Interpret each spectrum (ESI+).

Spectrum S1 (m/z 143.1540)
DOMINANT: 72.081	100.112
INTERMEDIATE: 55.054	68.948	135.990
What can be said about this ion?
Likely formula C8H18N2 ([M+H]+, ion C8H19N2+). (p = 0.89). Observed at 10.6 min. CE 50.
Annotated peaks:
  100.112: C6H14N+ (loss of C2H5N)
  72.081: C4H10N+ (loss of C4H9N)
  55.054: C4H7+ (loss of C4H12N2)

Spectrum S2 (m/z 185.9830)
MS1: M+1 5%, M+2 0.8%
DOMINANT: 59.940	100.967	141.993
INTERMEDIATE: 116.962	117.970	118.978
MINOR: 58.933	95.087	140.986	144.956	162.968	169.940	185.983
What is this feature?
Likely inorganic or metal-containing ion. (p = 0.80). Observed at 10.6 min. CE 50.

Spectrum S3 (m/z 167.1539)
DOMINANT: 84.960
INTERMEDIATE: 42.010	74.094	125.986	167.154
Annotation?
Likely inorganic or metal-containing ion. A better scan would help confirm this. (p = 0.78) The spectrum may be mixed. Observed at 10.6 min. CE 50.

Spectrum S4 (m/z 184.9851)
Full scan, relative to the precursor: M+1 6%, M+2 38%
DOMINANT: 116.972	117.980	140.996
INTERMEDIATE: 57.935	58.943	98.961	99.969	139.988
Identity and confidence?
Likely inorganic or metal-containing ion. (p = 0.80). Observed at 10.6 min. CE 50.

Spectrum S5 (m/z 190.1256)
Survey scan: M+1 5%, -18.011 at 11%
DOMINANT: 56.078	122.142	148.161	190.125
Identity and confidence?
Best ion formula, uncertain: C9H20NOS+. A better scan would help confirm this. Some main peaks are unassigned, so the spectrum may be mixed. Observed at 10.6 min. CE 50.

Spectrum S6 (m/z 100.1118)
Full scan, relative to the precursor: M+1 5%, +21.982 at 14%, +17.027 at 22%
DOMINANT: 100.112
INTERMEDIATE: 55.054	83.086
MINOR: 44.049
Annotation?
Likely formula C6H13N ([M+H]+, ion C6H14N+). (p = 0.88). Observed at 10.6 min. CE 50.
Possible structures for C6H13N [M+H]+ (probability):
  Cyclohexylamine, NC1CCCCC1: 8%
  CC1CCCCN1: 7%
  other: 85%
Annotated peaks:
  100.112: C6H14N+ (precursor)
  83.086: C6H11+ (loss of NH3)
  55.054: C4H7+ (loss of C2H7N)
  44.049: C2H6N+ (loss of C4H8)

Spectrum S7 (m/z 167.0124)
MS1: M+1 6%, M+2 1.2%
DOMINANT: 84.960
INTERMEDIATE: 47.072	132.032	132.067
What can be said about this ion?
Probably not a sample metabolite as such: calcium adduct ion, CaC5H7N2O2+. A better scan would help confirm this. (p = 0.74). Observed at 10.6 min. CE 50.

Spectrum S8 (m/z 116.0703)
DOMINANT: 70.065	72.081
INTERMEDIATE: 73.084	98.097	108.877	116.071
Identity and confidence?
Likely formula C5H9NO2 ([M+H]+, ion C5H10NO2+). (p = 0.80) The spectrum may be mixed. Observed at 10.6 min. CE 50.
Annotated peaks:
  116.071: C5H10NO2+ (precursor)
  72.081: C4H10N+ (loss of CO2)
  70.065: C4H8N+ (loss of CH2O2)

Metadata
Mass spectrometer: Thermo Orbitrap Exploris 240
Sample: run type: blank
Project: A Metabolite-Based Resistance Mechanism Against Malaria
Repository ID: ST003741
